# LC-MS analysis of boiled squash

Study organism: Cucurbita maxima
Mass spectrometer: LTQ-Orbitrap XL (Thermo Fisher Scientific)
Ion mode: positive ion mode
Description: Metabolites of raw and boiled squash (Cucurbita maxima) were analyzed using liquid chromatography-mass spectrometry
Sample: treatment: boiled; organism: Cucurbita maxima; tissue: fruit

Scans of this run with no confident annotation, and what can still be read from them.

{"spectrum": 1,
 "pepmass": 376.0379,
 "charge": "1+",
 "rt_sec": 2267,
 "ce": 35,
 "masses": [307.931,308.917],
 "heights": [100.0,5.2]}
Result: Best ion formula, uncertain: C15H17Cl3N3O2+. This scan alone may not settle the call. Much of the strong signal is not assigned to this ion.

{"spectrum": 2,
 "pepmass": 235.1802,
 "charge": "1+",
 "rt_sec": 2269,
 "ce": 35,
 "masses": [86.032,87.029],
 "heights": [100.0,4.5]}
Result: Best ion formula, uncertain: C14H23N2O+. Much of the strong signal is not assigned to this ion.

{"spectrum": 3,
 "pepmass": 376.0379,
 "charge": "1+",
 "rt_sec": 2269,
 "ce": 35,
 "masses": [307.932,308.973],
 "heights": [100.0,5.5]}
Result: Best ion formula, uncertain: C15H17Cl3N3O2+. This scan alone may not settle the call. Much of the strong signal is not assigned to this ion.

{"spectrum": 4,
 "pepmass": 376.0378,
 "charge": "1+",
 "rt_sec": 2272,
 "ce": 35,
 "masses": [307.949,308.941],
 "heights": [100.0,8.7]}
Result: Composition C15H17Cl3N3O2+; not identified further. This scan alone may not settle the call. Much of the strong signal is not assigned to this ion.

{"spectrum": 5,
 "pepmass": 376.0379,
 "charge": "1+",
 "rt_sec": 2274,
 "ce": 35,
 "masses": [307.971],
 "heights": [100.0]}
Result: Composition C15H17Cl3N3O2+; not identified further. This scan alone may not settle the call. Much of the strong signal is not assigned to this ion.

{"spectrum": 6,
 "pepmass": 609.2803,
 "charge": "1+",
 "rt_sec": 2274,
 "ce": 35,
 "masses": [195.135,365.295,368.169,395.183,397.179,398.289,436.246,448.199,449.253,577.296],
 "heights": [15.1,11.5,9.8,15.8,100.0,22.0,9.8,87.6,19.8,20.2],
 "label": ["C7H19N2O4+","C25H37N2+","C18H26NO7+","","","","C27H34NO4+","","",""]}
Result: [M+H]+ of C33H40N2O9; best candidate, uncertain: Reserpine, COC(=O)C1C2CC3c4[nH]c5cc(OC)ccc5c4CCN3CC2CC(OC(=O)c2cc(OC)c(OC)c(OC)c2)C1OC. Confidence 0.56.
Candidates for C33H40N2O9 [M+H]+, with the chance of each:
  Reserpine, COC(=O)C1C2CC3c4[nH]c5cc(OC)ccc5c4CCN3CC2CC(OC(=O)c2cc(OC)c(OC)c(OC)c2)C1OC: 0.56
  other: 0.44

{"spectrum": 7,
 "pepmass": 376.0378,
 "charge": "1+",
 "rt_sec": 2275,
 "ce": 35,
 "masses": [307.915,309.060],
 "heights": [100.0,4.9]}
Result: Composition C15H17Cl3N3O2+; not identified further. This scan alone may not settle the call. Much of the strong signal is not assigned to this ion.

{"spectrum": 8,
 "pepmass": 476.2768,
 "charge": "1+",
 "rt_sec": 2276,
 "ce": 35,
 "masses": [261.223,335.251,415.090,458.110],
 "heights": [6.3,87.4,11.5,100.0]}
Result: Best ion formula, uncertain: C23H43NO7P+. Much of the strong signal is not assigned to this ion.

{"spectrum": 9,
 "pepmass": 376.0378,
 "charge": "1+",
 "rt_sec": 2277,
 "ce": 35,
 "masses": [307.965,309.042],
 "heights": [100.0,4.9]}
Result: [M+H]+ of C15H16Cl3N3O2; best candidate, uncertain: Prochloraz, CCCN(CCOc1c(Cl)cc(Cl)cc1Cl)C(=O)n1ccnc1. Likely class: Phenol ethers. This scan alone may not settle the call. Confidence 0.67.
Candidates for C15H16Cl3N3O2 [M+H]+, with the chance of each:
  Prochloraz, CCCN(CCOc1c(Cl)cc(Cl)cc1Cl)C(=O)n1ccnc1: 0.67
  other: 0.33

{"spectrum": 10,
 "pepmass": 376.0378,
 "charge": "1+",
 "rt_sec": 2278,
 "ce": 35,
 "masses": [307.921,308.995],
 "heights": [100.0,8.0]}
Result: Composition C15H17Cl3N3O2+; not identified further. This scan alone may not settle the call. Much of the strong signal is not assigned to this ion.

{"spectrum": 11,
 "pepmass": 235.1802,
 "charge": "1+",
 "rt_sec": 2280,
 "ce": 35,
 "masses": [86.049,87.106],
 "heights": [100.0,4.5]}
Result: Best ion formula, uncertain: C14H23N2O+. Much of the strong signal is not assigned to this ion.

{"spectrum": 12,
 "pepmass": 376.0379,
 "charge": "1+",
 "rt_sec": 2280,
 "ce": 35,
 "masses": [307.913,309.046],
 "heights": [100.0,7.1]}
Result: Composition C15H17Cl3N3O2+; not identified further. This scan alone may not settle the call. Much of the strong signal is not assigned to this ion.

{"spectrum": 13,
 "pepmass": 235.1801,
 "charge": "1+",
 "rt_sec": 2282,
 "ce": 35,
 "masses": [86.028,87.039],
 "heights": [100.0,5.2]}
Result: Best ion formula, uncertain: C14H23N2O+. Much of the strong signal is not assigned to this ion.

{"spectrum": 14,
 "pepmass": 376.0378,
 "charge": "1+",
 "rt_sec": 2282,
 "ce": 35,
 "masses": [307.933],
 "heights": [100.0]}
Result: Composition C15H17Cl3N3O2+; not identified further. This scan alone may not settle the call. Much of the strong signal is not assigned to this ion.

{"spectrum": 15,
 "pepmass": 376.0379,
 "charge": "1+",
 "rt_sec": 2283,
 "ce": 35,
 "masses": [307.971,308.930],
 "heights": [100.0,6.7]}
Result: Composition C15H17Cl3N3O2+; not identified further. This scan alone may not settle the call. Much of the strong signal is not assigned to this ion.

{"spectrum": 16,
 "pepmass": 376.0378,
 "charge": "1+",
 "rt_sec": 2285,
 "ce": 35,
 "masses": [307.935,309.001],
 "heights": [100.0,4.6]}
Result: Composition C15H17Cl3N3O2+; not identified further. This scan alone may not settle the call. Much of the strong signal is not assigned to this ion.

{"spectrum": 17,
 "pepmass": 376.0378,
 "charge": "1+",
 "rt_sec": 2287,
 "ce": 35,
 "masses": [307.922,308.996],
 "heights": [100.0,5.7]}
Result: Best ion formula, uncertain: C15H17Cl3N3O2+. This scan alone may not settle the call. Much of the strong signal is not assigned to this ion.

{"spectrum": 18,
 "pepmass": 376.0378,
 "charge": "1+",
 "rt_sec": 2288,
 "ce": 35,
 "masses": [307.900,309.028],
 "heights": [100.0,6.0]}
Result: Best ion formula, uncertain: C15H17Cl3N3O2+. This scan alone may not settle the call. Much of the strong signal is not assigned to this ion.

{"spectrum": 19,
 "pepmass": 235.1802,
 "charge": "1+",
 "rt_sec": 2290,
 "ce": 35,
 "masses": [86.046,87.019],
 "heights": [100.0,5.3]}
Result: Best ion formula, uncertain: C14H23N2O+. Confidence 0.63.

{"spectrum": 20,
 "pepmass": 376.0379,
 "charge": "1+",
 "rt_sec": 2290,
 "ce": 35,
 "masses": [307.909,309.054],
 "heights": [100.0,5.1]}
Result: Best ion formula, uncertain: C15H17Cl3N3O2+. This scan alone may not settle the call. Much of the strong signal is not assigned to this ion.

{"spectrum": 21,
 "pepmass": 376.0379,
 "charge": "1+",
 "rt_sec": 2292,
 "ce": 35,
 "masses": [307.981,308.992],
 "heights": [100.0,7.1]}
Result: Best ion formula, uncertain: C15H17Cl3N3O2+. This scan alone may not settle the call.

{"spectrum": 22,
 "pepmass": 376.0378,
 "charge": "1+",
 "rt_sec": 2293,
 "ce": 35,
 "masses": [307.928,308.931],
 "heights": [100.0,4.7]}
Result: Best ion formula, uncertain: C15H17Cl3N3O2+. This scan alone may not settle the call. Much of the strong signal is not assigned to this ion.

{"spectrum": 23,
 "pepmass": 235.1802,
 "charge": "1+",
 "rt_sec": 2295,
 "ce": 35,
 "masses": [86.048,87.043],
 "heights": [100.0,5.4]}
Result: Best ion formula, uncertain: C14H23N2O+. Confidence 0.65.

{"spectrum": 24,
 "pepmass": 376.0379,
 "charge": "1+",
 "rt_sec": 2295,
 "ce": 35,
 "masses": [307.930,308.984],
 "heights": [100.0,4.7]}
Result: Best ion formula, uncertain: C15H17Cl3N3O2+. This scan alone may not settle the call. Much of the strong signal is not assigned to this ion.

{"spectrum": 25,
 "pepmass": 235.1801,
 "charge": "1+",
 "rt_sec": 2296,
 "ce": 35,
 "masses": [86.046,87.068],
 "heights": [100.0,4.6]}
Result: Best ion formula, uncertain: C14H23N2O+. Confidence 0.66.

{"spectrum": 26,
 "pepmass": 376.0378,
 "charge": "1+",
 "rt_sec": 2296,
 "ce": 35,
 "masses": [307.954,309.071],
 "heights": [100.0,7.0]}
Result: Best ion formula, uncertain: C15H17Cl3N3O2+. This scan alone may not settle the call. Much of the strong signal is not assigned to this ion.

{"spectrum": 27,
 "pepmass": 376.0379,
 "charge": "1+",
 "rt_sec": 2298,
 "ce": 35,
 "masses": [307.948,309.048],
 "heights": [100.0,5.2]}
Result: Best ion formula, uncertain: C15H17Cl3N3O2+. This scan alone may not settle the call. Much of the strong signal is not assigned to this ion.

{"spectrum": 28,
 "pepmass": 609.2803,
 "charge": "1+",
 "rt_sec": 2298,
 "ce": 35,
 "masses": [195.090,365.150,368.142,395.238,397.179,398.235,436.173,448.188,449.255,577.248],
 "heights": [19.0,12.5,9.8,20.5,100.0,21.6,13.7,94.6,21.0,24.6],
 "label": ["","C21H21N2O4+","","","","","","C30H26NO3+","",""]}
Result: Best ion formula, uncertain: C33H41N2O9+. This scan alone may not settle the call. Confidence 0.73.
Candidates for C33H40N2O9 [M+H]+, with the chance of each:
  Reserpine, COC(=O)C1C2CC3c4[nH]c5cc(OC)ccc5c4CCN3CC2CC(OC(=O)c2cc(OC)c(OC)c(OC)c2)C1OC: 0.30
  Methoserpidine, COC(=O)C1C2CC3c4[nH]c5ccc(OC)cc5c4CCN3CC2CC(OC(=O)c2cc(OC)c(OC)c(OC)c2)C1OC: 0.11
  other: 0.59

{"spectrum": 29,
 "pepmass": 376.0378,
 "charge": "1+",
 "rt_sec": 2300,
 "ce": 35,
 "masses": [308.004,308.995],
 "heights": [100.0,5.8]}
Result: Best ion formula, uncertain: C15H17Cl3N3O2+. This scan alone may not settle the call. Much of the strong signal is not assigned to this ion.

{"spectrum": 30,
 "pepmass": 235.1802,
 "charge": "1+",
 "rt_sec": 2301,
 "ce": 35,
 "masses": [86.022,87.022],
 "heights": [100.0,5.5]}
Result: Best ion formula, uncertain: C14H23N2O+. Much of the strong signal is not assigned to this ion.

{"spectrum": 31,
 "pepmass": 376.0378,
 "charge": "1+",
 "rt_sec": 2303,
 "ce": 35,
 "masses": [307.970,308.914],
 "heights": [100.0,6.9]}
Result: Tentatively Prochloraz, CCCN(CCOc1c(Cl)cc(Cl)cc1Cl)C(=O)n1ccnc1 or a related isomer (C15H16Cl3N3O2, [M+H]+). Confidence 0.66.
Candidates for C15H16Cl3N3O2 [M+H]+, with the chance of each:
  Prochloraz, CCCN(CCOc1c(Cl)cc(Cl)cc1Cl)C(=O)n1ccnc1: 0.47
  other: 0.53

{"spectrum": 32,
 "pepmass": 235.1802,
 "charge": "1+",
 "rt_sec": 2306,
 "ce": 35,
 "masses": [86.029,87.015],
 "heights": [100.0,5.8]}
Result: Best ion formula, uncertain: C14H23N2O+. Much of the strong signal is not assigned to this ion.

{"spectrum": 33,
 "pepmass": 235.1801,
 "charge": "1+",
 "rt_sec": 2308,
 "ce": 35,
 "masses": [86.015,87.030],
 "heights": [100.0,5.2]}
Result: Best ion formula, uncertain: C14H23N2O+. Confidence 0.67.

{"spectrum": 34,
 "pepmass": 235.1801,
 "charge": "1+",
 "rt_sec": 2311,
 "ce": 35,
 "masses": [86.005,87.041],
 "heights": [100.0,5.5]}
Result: Best ion formula, uncertain: C14H23N2O+. Much of the strong signal is not assigned to this ion.
